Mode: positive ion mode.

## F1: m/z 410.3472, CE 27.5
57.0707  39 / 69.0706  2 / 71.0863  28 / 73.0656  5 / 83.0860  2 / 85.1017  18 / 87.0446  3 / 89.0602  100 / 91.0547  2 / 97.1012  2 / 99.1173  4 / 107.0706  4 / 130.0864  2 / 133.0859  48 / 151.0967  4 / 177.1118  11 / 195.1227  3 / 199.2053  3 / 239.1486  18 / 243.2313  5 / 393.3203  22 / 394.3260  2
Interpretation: Tentatively 2-[2-[2-[2-(2-undecoxyethoxy)ethoxy]ethoxy]ethoxy]ethanol, CCCCCCCCCCCOCCOCCOCCOCCOCCO or a related isomer (C21H44O6, [M+NH4]+). Likely class: Organooxygen compounds.
Candidates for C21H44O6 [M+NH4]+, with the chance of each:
2-[2-[2-[2-(2-undecoxyethoxy)ethoxy]ethoxy]ethoxy]ethanol, CCCCCCCCCCCOCCOCCOCCOCCOCCO, p=0.57
CC(C)CCCCCCCCOCCOCCOCCOCCOCCO, p=0.06
CCCCCCCC(C)CCOCCOCCOCCOCCOCCO, p=0.05
CCC(C)CCCCCCCOCCOCCOCCOCCOCCO, p=0.05
not listed, p=0.27
Peak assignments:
m/z 239.1486 C10H23O6+
m/z 151.0967 C6H15O4+
m/z 99.1173 C7H15+
m/z 85.1017 C6H13+
m/z 73.0656 C4H9O+
m/z 71.0863 C5H11+
m/z 57.0707 C4H9+

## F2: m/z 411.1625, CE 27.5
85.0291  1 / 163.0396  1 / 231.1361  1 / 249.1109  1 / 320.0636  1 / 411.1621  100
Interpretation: Best ion formula, uncertain: C18H28NaO9+.
Peak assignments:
m/z 411.1621 C18H28NaO9+ (precursor)
m/z 249.1109 C12H18NaO4+
m/z 231.1361 C13H20NaO2+
m/z 163.0396 C9H7O3+
m/z 85.0291 C4H5O2+

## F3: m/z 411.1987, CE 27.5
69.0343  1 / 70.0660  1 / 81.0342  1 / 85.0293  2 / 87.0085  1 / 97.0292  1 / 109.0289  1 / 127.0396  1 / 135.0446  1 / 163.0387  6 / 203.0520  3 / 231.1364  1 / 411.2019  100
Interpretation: Precursor loses C6H12O6 to 231.1364. Small ions: 127.0396 C6H7O3+, 109.0289 C6H5O2+. Formula: undetermined. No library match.

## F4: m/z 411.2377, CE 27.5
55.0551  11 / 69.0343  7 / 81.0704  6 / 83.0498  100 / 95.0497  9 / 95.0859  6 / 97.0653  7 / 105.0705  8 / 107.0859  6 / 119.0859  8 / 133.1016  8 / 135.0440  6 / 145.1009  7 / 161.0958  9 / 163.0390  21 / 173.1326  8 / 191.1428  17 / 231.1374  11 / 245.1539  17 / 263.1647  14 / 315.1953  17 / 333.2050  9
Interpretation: Ion C22H35O7+, likely [M+H]+ of C22H34O7; structure open.
Candidates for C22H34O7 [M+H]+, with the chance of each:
Forskolin, C=CC1(C)CC(=O)C2(O)C(C)(O1)C(OC(C)=O)C(O)C1C(C)(C)CCC(O)C12C, p=0.44
Isoforskolin, C=CC1(C)CC(=O)C2(O)C(C)(O1)C(O)C(OC(C)=O)C1C(C)(C)CCC(O)C12C, p=0.10
not listed, p=0.46
Peak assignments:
m/z 315.1953 C20H27O3+
m/z 263.1647 C16H23O3+
m/z 245.1539 C16H21O2+
m/z 231.1374 C15H19O2+
m/z 191.1428 C13H19O+
m/z 173.1326 C13H17+
m/z 163.0390 C9H7O3+
m/z 161.0958 C11H13O+
m/z 145.1009 C11H13+
m/z 135.0440 C8H7O2+
m/z 133.1016 C10H13+
m/z 119.0859 C9H11+
m/z 107.0859 C8H11+
m/z 105.0705 C8H9+
m/z 97.0653 C6H9O+
m/z 95.0859 C7H11+
m/z 95.0497 C6H7O+
m/z 83.0498 C5H7O+
m/z 81.0704 C6H9+
m/z 69.0343 C4H5O+
m/z 55.0551 C4H7+

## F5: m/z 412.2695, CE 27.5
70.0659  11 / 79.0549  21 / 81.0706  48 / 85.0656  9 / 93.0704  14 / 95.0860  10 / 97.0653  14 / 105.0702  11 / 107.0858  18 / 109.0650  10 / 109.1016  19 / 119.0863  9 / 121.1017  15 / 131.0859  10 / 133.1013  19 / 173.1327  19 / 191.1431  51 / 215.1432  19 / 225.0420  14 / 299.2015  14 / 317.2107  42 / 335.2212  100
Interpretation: Ion C22H38NO6+, likely [M+NH4]+ of C22H34O6; structure open.
Peak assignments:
m/z 335.2212 C20H31O4+
m/z 317.2107 C20H29O3+
m/z 299.2015 C20H27O2+
m/z 215.1432 C15H19O+
m/z 191.1431 C13H19O+
m/z 173.1327 C13H17+
m/z 133.1013 C10H13+
m/z 131.0859 C10H11+
m/z 121.1017 C9H13+
m/z 119.0863 C9H11+
m/z 109.1016 C8H13+
m/z 109.0650 C7H9O+
m/z 107.0858 C8H11+
m/z 105.0702 C8H9+
m/z 97.0653 C6H9O+
m/z 95.0860 C7H11+
m/z 93.0704 C7H9+
m/z 85.0656 C5H9O+
m/z 81.0706 C6H9+
m/z 79.0549 C6H7+

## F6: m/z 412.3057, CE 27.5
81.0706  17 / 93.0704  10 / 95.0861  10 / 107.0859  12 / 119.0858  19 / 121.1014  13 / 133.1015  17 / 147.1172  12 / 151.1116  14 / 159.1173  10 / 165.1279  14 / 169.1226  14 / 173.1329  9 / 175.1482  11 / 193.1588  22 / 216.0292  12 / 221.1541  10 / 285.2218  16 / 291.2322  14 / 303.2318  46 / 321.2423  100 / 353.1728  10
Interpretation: Ion C23H42NO5+, likely [M+NH4]+ of C23H38O5; structure open.
Peak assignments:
m/z 321.2423 C20H33O3+
m/z 303.2318 C20H31O2+
m/z 291.2322 C19H31O2+
m/z 285.2218 C20H29O+
m/z 221.1541 C14H21O2+
m/z 193.1588 C13H21O+
m/z 175.1482 C13H19+
m/z 173.1329 C13H17+
m/z 169.1226 C10H17O2+
m/z 165.1279 C11H17O+
m/z 159.1173 C12H15+
m/z 151.1116 C10H15O+
m/z 147.1172 C11H15+
m/z 133.1015 C10H13+
m/z 121.1014 C9H13+
m/z 119.0858 C9H11+
m/z 107.0859 C8H11+
m/z 95.0861 C7H11+
m/z 93.0704 C7H9+
m/z 81.0706 C6H9+

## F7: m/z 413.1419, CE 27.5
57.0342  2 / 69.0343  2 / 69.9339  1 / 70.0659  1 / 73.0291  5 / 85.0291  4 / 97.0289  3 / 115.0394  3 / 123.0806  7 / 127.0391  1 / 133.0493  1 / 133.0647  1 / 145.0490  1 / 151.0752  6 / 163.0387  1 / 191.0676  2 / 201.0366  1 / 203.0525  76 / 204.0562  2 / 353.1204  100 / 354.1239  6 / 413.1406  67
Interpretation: Tentatively reptoside, CC(=O)OC1(C)CCC2(O)C=COC(OC3OC(CO)C(O)C(O)C3O)C21 or a related isomer (C17H26O10, [M+Na]+).
Candidates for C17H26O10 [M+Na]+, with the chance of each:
reptoside, CC(=O)OC1(C)CCC2(O)C=COC(OC3OC(CO)C(O)C(O)C3O)C21, p=0.47
CC(=O)OC1(C)CC(O)C2C=COC(OC3OC(CO)C(O)C(O)C3O)C21, p=0.12
CC(=O)OC1(C)CCC2(O)C=COC(OCC3OC(O)C(O)C(O)C3O)C21, p=0.12
not listed, p=0.29
Peak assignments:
m/z 413.1406 C17H26NaO10+ (precursor)
m/z 353.1204 C15H22NaO8+
m/z 203.0525 C6H12NaO6+
m/z 151.0752 C9H11O2+
m/z 123.0806 C8H11O+
m/z 73.0291 C3H5O2+

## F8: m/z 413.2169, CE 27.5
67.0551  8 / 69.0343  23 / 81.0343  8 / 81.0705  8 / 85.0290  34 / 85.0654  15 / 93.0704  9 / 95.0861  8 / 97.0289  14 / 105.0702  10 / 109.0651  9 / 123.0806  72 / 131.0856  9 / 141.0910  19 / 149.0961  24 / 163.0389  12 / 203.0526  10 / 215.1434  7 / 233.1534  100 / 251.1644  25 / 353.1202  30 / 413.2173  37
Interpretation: Ion C21H33O8+, likely [M+H]+ of C21H32O8; structure open.
Peak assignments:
m/z 413.2173 C21H33O8+ (precursor)
m/z 251.1644 C15H23O3+
m/z 233.1534 C15H21O2+
m/z 215.1434 C15H19O+
m/z 163.0389 C9H7O3+
m/z 149.0961 C10H13O+
m/z 141.0910 C8H13O2+
m/z 131.0856 C10H11+
m/z 123.0806 C8H11O+
m/z 109.0651 C7H9O+
m/z 105.0702 C8H9+
m/z 97.0289 C5H5O2+
m/z 95.0861 C7H11+
m/z 93.0704 C7H9+
m/z 85.0654 C5H9O+
m/z 85.0290 C4H5O2+
m/z 81.0705 C6H9+
m/z 81.0343 C5H5O+
m/z 69.0343 C4H5O+
m/z 67.0551 C5H7+

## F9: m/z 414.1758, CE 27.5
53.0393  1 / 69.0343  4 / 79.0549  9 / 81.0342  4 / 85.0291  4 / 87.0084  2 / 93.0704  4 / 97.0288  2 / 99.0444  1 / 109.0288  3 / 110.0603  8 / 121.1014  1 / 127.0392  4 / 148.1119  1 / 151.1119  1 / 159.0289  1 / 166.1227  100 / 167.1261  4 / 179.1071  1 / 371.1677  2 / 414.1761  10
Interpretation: Best ion formula, uncertain: C19H28NO9+.
Peak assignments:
m/z 414.1761 C19H28NO9+ (precursor)
m/z 166.1227 C10H16NO+
m/z 110.0603 C6H8NO+
m/z 85.0291 C4H5O2+
m/z 79.0549 C6H7+
m/z 69.0343 C4H5O+

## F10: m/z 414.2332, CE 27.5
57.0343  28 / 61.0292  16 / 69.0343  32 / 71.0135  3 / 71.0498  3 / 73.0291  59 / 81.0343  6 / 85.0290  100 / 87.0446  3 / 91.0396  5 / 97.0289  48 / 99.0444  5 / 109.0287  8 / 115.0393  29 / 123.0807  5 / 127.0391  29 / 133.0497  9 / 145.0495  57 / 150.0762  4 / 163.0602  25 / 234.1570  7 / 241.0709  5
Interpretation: Tentatively hexyl 6-O-pentopyranosylhexopyranoside, CCCCCCOC1OC(COC2OCC(O)C(O)C2O)C(O)C(O)C1O or a related isomer (C17H32O10, [M+NH4]+).
Candidates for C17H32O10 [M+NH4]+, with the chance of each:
hexyl 6-O-pentopyranosylhexopyranoside, CCCCCCOC1OC(COC2OCC(O)C(O)C2O)C(O)C(O)C1O, p=0.61
1-Hexanol arabinosylglucoside, CCCCCCOC1OC(COC2OC(CO)C(O)C2O)C(O)C(O)C1O, p=0.03
not listed, p=0.36
Peak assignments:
m/z 163.0602 C6H11O5+
m/z 145.0495 C6H9O4+
m/z 133.0497 C5H9O4+
m/z 127.0391 C6H7O3+
m/z 123.0807 C8H11O+
m/z 115.0393 C5H7O3+
m/z 109.0287 C6H5O2+
m/z 99.0444 C5H7O2+
m/z 97.0289 C5H5O2+
m/z 91.0396 C3H7O3+
m/z 85.0290 C4H5O2+
m/z 81.0343 C5H5O+
m/z 73.0291 C3H5O2+
m/z 69.0343 C4H5O+
m/z 61.0292 C2H5O2+
m/z 57.0343 C3H5O+

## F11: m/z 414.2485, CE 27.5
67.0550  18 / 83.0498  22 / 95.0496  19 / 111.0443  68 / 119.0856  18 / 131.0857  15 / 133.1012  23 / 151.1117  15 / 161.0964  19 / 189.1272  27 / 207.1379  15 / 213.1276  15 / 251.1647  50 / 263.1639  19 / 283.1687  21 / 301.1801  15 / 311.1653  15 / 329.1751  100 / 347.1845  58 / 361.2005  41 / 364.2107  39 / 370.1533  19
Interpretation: Best ion formula, uncertain: C21H36NO7+.
Peak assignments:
m/z 361.2005 C21H29O5+
m/z 329.1751 C20H25O4+
m/z 311.1653 C20H23O3+
m/z 301.1801 C19H25O3+
m/z 283.1687 C19H23O2+
m/z 263.1639 C16H23O3+
m/z 251.1647 C15H23O3+
m/z 213.1276 C15H17O+
m/z 207.1379 C13H19O2+
m/z 189.1272 C13H17O+
m/z 161.0964 C11H13O+
m/z 151.1117 C10H15O+
m/z 133.1012 C10H13+
m/z 131.0857 C10H11+
m/z 119.0856 C9H11+
m/z 111.0443 C6H7O2+
m/z 95.0496 C6H7O+
m/z 83.0498 C5H7O+
m/z 67.0550 C5H7+

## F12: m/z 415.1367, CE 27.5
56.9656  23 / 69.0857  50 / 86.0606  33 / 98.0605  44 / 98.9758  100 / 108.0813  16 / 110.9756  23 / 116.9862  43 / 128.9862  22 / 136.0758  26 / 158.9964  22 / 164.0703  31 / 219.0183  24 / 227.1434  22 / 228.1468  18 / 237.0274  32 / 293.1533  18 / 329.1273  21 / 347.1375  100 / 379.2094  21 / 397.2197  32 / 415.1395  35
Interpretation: Small ions: 136.0758 C8H10NO+, 108.0813 C7H10N+, 98.0605 C5H8NO+, 86.0606 C4H8NO+. Possible markers: 136.0758 (tyrosine immonium). Formula: undetermined. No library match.

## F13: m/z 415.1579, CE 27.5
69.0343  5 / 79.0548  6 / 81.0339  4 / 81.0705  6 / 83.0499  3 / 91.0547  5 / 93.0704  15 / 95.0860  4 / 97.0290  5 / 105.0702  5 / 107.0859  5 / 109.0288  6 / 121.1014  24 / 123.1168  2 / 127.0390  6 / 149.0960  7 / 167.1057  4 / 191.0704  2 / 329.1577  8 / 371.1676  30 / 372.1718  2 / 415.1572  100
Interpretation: Precursor loses CO2 to 371.1676, C3H2O3 to 329.1577. Small ions: 149.0960 C10H13O+, 127.0390 C6H7O3+, 123.1168 C9H15+, 121.1014 C9H13+, 109.0288 C6H5O2+, 107.0859 C8H11+, 105.0702 C8H9+, 97.0290 C5H5O2+, 95.0860 C7H11+, 93.0704 C7H9+, 91.0547 C7H7+, 81.0705 C6H9+, 81.0339 C5H5O+, 79.0548 C6H7+. Possible markers: 91.0547 (benzyl or tropylium). Ranked ion formulas (unconfirmed): C17H28NaO10+ (score 0.31, explains 86%); C23H27O5S+ (score 0.11, explains 86%). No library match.

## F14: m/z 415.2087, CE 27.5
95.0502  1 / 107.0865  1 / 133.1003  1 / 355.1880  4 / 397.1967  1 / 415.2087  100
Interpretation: Ion C22H32NaO6+, likely [M+Na]+ of C22H32O6; structure open.
Candidates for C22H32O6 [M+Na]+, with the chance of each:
Shikoccidin, C=C1C(=O)C23C(O)CC4C(C)(C)C(OC(C)=O)CCC4(C)C2(O)CCC1C3O, p=0.28
rabdokunmin A, C=C1C(=O)C23C(O)CC4C(C)(C)CCCC4(C)C2C(O)C(O)C1C3OC(C)=O, p=0.04
Isodomedin, C=C1C(=O)C23C(O)CC4C(C)(C)C(OC(C)=O)CC(O)C4(C)C2CCC1C3O, p=0.03
not listed, p=0.65
Peak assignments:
m/z 415.2087 C22H32NaO6+ (precursor)
m/z 355.1880 C20H28NaO4+
m/z 107.0865 C8H11+
m/z 95.0502 C6H7O+

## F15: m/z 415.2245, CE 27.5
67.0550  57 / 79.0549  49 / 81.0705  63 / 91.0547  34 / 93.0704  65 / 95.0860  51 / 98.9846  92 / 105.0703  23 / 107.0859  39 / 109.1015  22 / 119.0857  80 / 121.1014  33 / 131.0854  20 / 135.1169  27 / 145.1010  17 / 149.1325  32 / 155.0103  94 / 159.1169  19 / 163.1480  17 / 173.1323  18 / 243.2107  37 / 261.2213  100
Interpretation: Ranked ion formulas (unconfirmed): C21H36O6P+ (score 0.73, explains 94%); C26H32NaO3+ (score 0.08, explains 94%). If right, neutral C21H35O6P, [M+H]+. Under C21H36O6P+: peaks explained: 261.2213 C18H29O+, 243.2107 C18H27+, 173.1323 C13H17+, 163.1480 C12H19+, 159.1169 C12H15+, 155.0103 C3H8O5P+, 149.1325 C11H17+, 145.1010 C11H13+, 135.1169 C10H15+, 131.0854 C10H11+, 121.1014 C9H13+, 119.0857 C9H11+, 109.1015 C8H13+, 107.0859 C8H11+, 105.0703 C8H9+, 98.9846 H4O4P+, 95.0860 C7H11+, 93.0704 C7H9+, 91.0547 C7H7+, 81.0705 C6H9+, 79.0549 C6H7+, 67.0550 C5H7+. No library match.

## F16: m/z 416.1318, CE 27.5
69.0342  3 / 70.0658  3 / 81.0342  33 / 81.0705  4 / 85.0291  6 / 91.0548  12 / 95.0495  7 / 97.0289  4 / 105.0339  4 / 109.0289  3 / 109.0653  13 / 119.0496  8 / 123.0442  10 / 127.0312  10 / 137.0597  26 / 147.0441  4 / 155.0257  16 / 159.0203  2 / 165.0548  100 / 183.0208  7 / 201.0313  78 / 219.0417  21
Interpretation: Best ion formula, uncertain: C15H27ClNO10+.
Candidates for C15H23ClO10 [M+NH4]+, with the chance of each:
CC1(O)C(Cl)C(O)C2(O)C=COC(OC3OC(CO)C(O)C(O)C3O)C12, p=0.10
CC1(Cl)C(O)C(O)C2(O)C=COC(OC3OC(CO)C(O)C(O)C3O)C12, p=0.08
not listed, p=0.82
Peak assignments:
m/z 219.0417 C9H12ClO4+
m/z 201.0313 C9H10ClO3+
m/z 183.0208 C9H8ClO2+
m/z 165.0548 C9H9O3+
m/z 155.0257 C8H8ClO+
m/z 147.0441 C9H7O2+
m/z 137.0597 C8H9O2+
m/z 127.0312 C7H8Cl+
m/z 123.0442 C7H7O2+
m/z 119.0496 C8H7O+
m/z 109.0653 C7H9O+
m/z 95.0495 C6H7O+
m/z 91.0548 C7H7+
m/z 85.0291 C4H5O2+
m/z 81.0342 C5H5O+

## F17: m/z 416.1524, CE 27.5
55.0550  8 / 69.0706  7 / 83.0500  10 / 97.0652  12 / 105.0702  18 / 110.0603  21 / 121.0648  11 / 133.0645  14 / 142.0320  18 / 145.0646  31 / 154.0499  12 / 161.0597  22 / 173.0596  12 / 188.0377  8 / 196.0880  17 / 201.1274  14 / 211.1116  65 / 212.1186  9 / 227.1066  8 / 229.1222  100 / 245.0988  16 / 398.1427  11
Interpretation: Best ion formula, uncertain: C22H26NO5S+.
Peak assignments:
m/z 398.1427 C22H24NO4S+
m/z 245.0988 C15H17OS+
m/z 229.1222 C15H17O2+
m/z 227.1066 C15H15O2+
m/z 211.1116 C15H15O+
m/z 201.1274 C14H17O+
m/z 196.0880 C14H12O+•
m/z 188.0377 C7H10NO3S+
m/z 173.0596 C11H9O2+
m/z 161.0597 C10H9O2+
m/z 154.0499 C7H8NO3+
m/z 145.0646 C10H9O+
m/z 142.0320 C6H8NOS+
m/z 133.0645 C9H9O+
m/z 121.0648 C8H9O+
m/z 110.0603 C6H8NO+
m/z 105.0702 C8H9+
m/z 97.0652 C6H9O+
m/z 83.0500 C5H7O+
m/z 69.0706 C5H9+
m/z 55.0550 C4H7+

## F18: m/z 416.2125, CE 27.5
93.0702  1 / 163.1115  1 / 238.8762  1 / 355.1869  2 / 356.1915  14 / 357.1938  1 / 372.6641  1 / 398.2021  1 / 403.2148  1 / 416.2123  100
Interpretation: Precursor loses C2H4O2 to 356.1915. Ranked ion formulas (unconfirmed): C16H34NO11+ (score 0.89, explains 59%). Under C16H34NO11+: fragments: 398.2021 C16H32NO10+, 356.1915 C14H30NO9+, 93.0702 C7H9+. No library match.

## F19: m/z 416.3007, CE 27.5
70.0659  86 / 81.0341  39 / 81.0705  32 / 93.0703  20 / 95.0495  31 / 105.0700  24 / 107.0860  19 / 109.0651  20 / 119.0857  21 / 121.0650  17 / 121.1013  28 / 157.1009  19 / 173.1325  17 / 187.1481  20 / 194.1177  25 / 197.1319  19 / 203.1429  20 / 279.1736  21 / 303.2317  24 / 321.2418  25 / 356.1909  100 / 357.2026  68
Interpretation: Small ions: 173.1325 C13H17+, 157.1009 C12H13+, 121.1013 C9H13+, 121.0650 C8H9O+, 119.0857 C9H11+, 109.0651 C7H9O+, 107.0860 C8H11+, 105.0700 C8H9+, 95.0495 C6H7O+, 93.0703 C7H9+, 81.0705 C6H9+, 81.0341 C5H5O+. Formula: undetermined. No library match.

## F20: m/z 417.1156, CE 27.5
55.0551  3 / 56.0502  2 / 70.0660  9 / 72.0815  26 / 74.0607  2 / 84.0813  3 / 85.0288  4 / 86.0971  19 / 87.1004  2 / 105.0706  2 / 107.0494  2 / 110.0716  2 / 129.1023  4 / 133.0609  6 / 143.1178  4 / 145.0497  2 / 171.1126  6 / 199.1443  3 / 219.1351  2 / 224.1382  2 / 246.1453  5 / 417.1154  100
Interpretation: Small ions: 145.0497 C6H9O4+, 143.1178 C7H15N2O+, 129.1023 C6H13N2O+, 110.0716 C5H8N3+, 107.0494 C7H7O+, 86.0971 C5H12N+, 85.0288 C4H5O2+, 84.0813 C5H10N+. Possible markers: 86.0971 (leucine or isoleucine immonium). Formula: undetermined. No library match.

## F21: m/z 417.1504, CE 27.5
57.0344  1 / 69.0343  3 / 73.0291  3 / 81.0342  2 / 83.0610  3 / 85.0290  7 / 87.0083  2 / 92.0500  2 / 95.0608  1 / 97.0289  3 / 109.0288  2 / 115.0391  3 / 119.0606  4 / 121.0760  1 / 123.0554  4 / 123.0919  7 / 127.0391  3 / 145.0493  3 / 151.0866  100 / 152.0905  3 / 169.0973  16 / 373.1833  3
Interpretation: Ranked ion formulas (unconfirmed): C17H25N2O10+ (score 0.82, explains 82%). If right, neutral C17H24N2O10, [M+H]+. Under C17H25N2O10+: fragments: 169.0973 C8H13N2O2+, 151.0866 C8H11N2O+, 123.0919 C7H11N2+, 119.0606 C7H7N2+, 85.0290 C4H5O2+. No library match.

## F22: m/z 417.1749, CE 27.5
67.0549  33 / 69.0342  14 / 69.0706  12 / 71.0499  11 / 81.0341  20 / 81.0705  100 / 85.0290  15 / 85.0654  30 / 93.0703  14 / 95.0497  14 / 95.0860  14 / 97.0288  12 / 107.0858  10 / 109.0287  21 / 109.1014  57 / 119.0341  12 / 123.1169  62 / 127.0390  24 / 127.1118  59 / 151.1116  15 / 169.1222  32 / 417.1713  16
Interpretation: Precursor loses C12H20O10 to 93.0703. Ranked ion formulas (unconfirmed): C19H29O10+ (score 0.62, explains 84%). If right, neutral C19H28O10, [M+H]+. Under C19H29O10+: fragments: 169.1222 C10H17O2+, 151.1116 C10H15O+, 127.1118 C8H15O+, 127.0390 C6H7O3+, 123.1169 C9H15+, 119.0341 C4H7O4+, 109.1014 C8H13+, 109.0287 C6H5O2+, 107.0858 C8H11+, 97.0288 C5H5O2+, 95.0860 C7H11+, 95.0497 C6H7O+, 93.0703 C7H9+, 85.0654 C5H9O+, 85.0290 C4H5O2+, 81.0705 C6H9+, 81.0341 C5H5O+, 71.0499 C4H7O+, 69.0706 C5H9+, 69.0342 C4H5O+, 67.0549 C5H7+. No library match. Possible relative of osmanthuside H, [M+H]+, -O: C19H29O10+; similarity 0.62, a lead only.

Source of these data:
Organism listed for the study: Leonurus japonicus
MS platform: Q Exactive
Project: Reference metabolome of Leonurus japonicus, several tissues, redundant spectra removed
